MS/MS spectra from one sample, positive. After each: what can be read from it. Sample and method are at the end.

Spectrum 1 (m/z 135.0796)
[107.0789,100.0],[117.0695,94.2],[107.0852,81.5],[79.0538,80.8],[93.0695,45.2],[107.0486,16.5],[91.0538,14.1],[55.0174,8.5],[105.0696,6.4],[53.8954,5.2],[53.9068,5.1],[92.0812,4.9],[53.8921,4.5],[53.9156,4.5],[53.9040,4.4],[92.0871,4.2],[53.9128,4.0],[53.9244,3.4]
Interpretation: Ion C9H11O+, likely [M+H]+ of C9H10O; structure open. RT = 7.8 min.
Candidates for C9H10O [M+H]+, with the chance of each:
  2-Phenylpropanal, CC(C=O)c1ccccc1: 21%
  Indanol, OC1CCc2ccccc21: 16%
  3-cyclohexa-2,4-dien-1-ylprop-2-enal, O=CC=CC1C=CC=CC1: 5%
  2,3,3a,7a-tetrahydroinden-1-one, O=C1CCC2C=CC=CC12: 5%
  4-cyclopenta-2,4-dien-1-ylbut-3-en-2-one, CC(=O)C=CC1C=CC=C1: 5%
  none of these: 48%
Peak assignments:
  m/z 117.0695 C9H9+ (H2O lost)
  m/z 107.0852 C8H11+ (CO lost)
  m/z 107.0486 C7H7O+ (C2H4 lost)
  m/z 105.0696 C8H9+ (CH2O lost)
  m/z 93.0695 C7H9+ (C2H2O lost)
  m/z 91.0538 C7H7+ (C2H4O lost)
  m/z 79.0538 C6H7+ (C3H4O lost)
  m/z 55.0174 C3H3O+ (C6H8 lost)

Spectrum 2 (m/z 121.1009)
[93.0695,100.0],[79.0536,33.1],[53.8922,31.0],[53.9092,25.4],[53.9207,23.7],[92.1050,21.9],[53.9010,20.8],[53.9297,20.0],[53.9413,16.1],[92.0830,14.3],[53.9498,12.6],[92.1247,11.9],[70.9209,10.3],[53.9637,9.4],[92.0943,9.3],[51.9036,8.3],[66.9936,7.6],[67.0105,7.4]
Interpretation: Tentative composition C9H13+. Some main peaks are unassigned, so the spectrum may be mixed. RT = 8.5 min

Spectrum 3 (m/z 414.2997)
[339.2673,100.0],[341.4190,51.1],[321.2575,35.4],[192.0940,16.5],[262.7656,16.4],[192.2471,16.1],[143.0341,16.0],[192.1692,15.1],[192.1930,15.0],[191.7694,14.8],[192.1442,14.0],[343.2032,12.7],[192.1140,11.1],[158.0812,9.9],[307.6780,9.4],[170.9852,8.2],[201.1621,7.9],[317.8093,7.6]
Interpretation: Ion formula C26H40NO3+; adduct and structure open. Some main peaks are unassigned, so the spectrum may be mixed. RT = 8.6 min

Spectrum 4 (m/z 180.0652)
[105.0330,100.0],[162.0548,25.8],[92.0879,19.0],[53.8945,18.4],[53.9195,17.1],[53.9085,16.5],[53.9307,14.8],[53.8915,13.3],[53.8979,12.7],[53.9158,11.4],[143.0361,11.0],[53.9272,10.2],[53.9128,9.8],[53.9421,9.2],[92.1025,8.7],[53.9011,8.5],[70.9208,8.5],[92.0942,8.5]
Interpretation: [M+H]+ of C9H9NO3; a weak lead is Hippuric acid, O=C(O)CNC(=O)c1ccccc1 or something close to it. Class: Benzene and substituted derivatives. RT = 8.9 min.
Candidates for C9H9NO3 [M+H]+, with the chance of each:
  Hippuric acid, O=C(O)CNC(=O)c1ccccc1: 30%
  none of these: 70%
Peak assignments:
  m/z 162.0548 C9H8NO2+ (H2O lost)
  m/z 143.0361 C9H5NO+•
  m/z 105.0330 C7H5O+ (C2H5NO2 lost)

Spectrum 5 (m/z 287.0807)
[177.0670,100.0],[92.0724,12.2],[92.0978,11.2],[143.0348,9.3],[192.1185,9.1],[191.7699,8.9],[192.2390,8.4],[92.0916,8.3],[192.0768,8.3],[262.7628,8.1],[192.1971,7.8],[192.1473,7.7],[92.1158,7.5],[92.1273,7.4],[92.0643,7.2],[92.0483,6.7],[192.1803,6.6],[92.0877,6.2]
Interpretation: Tentative composition C9H21O6P2+. RT = 9.9 min.
Candidates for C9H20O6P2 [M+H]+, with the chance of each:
  CCC1(COP(C)(=O)OC)COP(C)(=O)OC1: 38%
  none of these: 62%
Peak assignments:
  m/z 177.0670 C7H14O3P+

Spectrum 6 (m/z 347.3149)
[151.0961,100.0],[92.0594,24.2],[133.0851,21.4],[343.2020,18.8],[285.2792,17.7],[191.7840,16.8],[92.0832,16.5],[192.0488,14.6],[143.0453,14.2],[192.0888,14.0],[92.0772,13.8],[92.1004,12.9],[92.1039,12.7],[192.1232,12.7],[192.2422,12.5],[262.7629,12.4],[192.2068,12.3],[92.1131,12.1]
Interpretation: Ion C20H43O4+, likely [M+H]+ of C20H42O4; structure open. Some main peaks are unassigned, so the spectrum may be mixed. RT = 10.1 min

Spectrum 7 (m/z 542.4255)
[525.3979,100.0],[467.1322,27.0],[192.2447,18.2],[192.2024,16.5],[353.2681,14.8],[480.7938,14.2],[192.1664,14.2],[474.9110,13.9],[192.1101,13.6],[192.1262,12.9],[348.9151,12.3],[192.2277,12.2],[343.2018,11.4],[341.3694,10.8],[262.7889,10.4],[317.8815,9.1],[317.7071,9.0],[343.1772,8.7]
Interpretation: Losses from the precursor: NH3 to 525.3979. RT = 11.2 min

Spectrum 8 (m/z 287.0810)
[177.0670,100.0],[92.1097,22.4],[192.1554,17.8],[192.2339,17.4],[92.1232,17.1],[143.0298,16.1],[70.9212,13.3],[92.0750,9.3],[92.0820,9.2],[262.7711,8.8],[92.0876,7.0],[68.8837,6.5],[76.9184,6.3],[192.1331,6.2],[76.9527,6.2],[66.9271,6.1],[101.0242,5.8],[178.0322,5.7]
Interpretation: Tentative composition C9H21O6P2+. A better scan would help confirm this. Some main peaks are unassigned, so the spectrum may be mixed. RT = 11.7 min

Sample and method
Sample origin: Homo sapiens
Acquired on: LTQ Orbitrap
Sample: material: urine; time: 24 h; treatment: blueberry (Vaccinium corymbosum) supplement; method: positive ionization, DDA, LTQ Orbitrap
Data set: FBMN Bilberry Blueberry Intervention Human Trial Urine
Keywords: Metabolomics, Clinical trial, Human Urine, High Resolution LC-MS
Accession: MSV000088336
